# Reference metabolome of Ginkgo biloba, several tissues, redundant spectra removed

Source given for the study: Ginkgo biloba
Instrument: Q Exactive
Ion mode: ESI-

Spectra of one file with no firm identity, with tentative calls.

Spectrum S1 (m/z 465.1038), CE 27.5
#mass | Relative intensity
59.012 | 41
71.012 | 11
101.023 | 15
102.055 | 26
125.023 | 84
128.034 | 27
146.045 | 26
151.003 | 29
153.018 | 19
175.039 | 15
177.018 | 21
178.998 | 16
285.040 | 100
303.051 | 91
Losses from the precursor: C6H10O5 to 303.051, C6H12O6 to 285.040.

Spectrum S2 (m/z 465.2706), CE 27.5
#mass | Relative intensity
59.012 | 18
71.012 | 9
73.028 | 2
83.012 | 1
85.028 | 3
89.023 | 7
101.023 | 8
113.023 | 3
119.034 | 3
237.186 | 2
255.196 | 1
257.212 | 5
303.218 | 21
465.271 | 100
Losses from the precursor: C6H10O5 to 303.218. Ranked ion formulas (unconfirmed): C23H37N4O6- 0.13.

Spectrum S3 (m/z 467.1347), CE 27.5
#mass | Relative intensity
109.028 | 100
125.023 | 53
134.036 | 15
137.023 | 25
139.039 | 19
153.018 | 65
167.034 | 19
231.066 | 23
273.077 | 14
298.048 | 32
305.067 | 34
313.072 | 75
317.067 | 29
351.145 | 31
No confident match or formula.
